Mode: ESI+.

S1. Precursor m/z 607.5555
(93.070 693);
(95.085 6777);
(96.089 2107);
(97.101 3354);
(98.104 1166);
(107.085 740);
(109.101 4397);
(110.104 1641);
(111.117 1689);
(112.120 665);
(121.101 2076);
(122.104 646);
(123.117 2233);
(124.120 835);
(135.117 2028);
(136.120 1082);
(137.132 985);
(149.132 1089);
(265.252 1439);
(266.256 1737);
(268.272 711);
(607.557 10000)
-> Tentative composition C39H73O4+. Elutes at 52.6 min.

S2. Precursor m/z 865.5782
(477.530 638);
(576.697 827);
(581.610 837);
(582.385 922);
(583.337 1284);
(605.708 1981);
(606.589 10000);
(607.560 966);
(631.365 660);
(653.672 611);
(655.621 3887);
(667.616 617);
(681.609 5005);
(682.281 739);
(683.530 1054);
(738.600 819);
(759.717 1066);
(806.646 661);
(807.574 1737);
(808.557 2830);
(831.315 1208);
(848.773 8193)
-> Tentative composition C45H86O13P+. Another ion of the same compound would help confirm this. Elutes at 52.7 min.

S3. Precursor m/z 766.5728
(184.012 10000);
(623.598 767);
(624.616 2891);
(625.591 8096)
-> Tentative composition C44H81NO7P+. A better scan would help confirm this. Elutes at 52.9 min.

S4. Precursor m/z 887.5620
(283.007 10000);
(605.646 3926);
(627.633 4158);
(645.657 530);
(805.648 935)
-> Probably PI 36:1, C45H85O13P, as [M+Na]+. A better scan would help confirm this. Confidence 0.75. Elutes at 53.0 min.
Peaks:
  283.007 C11H7O9+

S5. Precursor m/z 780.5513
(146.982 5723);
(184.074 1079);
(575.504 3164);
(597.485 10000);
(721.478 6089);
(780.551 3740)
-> Likely formula C42H80NO8P ([M+Na]+, ion C42H80NNaO8P+). Confidence 0.83. Elutes at 53.1 min.
Peaks:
  146.982 C2H5NaO4P+
  575.504 C37H67O4+
  721.478 C39H71NaO8P+ (loss of C3H9N)
  780.551 C42H80NNaO8P+ precursor

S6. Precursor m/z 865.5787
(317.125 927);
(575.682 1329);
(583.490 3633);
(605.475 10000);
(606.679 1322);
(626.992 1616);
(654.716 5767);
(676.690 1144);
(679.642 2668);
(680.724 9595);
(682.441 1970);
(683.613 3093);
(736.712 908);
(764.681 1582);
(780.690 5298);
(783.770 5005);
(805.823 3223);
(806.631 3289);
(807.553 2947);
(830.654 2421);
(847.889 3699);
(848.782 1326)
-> Tentative composition C45H86O13P+. Another ion of the same compound would help confirm this. Much of the strong signal is not assigned to this ion. Elutes at 53.1 min.

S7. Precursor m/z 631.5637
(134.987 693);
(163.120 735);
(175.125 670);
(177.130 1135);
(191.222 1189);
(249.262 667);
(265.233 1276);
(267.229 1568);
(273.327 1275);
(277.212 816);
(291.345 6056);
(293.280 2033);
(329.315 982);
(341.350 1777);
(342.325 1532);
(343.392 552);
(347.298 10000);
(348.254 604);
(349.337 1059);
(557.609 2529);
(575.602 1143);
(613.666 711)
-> Tentative composition C41H75O4+. A better scan would help confirm this. Elutes at 53.2 min.

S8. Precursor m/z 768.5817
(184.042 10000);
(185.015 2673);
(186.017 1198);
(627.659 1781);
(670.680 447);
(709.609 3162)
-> Tentative composition C44H81NO7P+. What was isolated is the M+2 isotope of that ion. Elutes at 53.2 min.

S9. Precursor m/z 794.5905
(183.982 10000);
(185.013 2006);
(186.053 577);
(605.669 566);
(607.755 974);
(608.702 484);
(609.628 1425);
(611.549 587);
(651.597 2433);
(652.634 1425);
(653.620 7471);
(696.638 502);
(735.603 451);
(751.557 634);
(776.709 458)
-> Tentative composition C42H85NO10P+. A better scan would help confirm this. Elutes at 53.3 min.

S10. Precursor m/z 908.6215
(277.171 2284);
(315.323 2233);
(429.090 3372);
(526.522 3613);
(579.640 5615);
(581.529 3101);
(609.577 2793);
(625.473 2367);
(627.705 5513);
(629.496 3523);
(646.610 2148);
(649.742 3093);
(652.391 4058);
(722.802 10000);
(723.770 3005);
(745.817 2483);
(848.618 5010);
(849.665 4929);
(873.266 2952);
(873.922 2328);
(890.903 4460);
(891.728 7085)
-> Tentative composition C47H91NO13P+. A better scan would help confirm this. Elutes at 53.3 min.

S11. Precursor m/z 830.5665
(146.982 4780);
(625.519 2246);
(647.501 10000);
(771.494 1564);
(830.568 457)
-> Likely formula C46H82NO8P ([M+Na]+, ion C46H82NNaO8P+). Confidence 0.78. Elutes at 53.3 min.
Peaks:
  146.982 C2H5NaO4P+
  771.494 C43H73NaO8P+ (loss of C3H9N)
  830.568 C46H82NNaO8P+ precursor

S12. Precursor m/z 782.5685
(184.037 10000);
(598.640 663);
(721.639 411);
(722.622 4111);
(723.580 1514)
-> Probably PC 36:4, C44H80NO8P, as [M+H]+. A better scan would help confirm this. Confidence 0.80. Elutes at 53.4 min.
Peaks:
  184.037 C4H11NO5P+

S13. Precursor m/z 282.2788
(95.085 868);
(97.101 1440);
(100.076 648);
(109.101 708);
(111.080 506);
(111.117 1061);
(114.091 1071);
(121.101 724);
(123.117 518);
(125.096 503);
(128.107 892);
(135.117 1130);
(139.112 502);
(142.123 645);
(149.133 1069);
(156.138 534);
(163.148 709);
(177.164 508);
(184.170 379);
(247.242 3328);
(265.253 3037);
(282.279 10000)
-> A weak lead: FA 18:1 amide, C18H35NO, [M+H]+. Confidence 0.61. Elutes at 53.5 min.
Peaks:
  95.085 C7H11+
  97.101 C7H13+
  100.076 C5H10NO+
  109.101 C8H13+
  111.080 C7H11O+
  111.117 C8H15+
  114.091 C6H12NO+
  121.101 C9H13+
  123.117 C9H15+
  125.096 C8H13O+
  128.107 C7H14NO+
  135.117 C10H15+
  139.112 C9H15O+
  142.123 C8H16NO+
  149.133 C11H17+
  156.138 C9H18NO+
  184.170 C11H22NO+ (loss of C7H14)
  247.242 C18H31+ (loss of H2O + NH3)
  265.253 C18H33O+ (loss of NH3)
  282.279 C18H36NO+ precursor

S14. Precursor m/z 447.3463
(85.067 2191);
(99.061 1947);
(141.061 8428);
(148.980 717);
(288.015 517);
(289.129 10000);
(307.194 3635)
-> Tentative composition C28H47O4+. A better scan would help confirm this. Much of the strong signal is not assigned to this ion. Elutes at 53.5 min.

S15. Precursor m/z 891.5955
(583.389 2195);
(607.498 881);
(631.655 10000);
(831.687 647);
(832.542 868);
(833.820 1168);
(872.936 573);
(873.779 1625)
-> Tentative composition C47H88O13P+. Another ion of the same compound would help confirm this. Much of the strong signal is not assigned to this ion. Elutes at 53.5 min.

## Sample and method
Source: Homo sapiens
Instrument: LTQ Orbitrap Velos
Treatment: MERS-CoV delta35 mutant infection
Material: Calu-3 2B4 cells
Method: lipidomics, positive mode
Time: 7 hours
Project: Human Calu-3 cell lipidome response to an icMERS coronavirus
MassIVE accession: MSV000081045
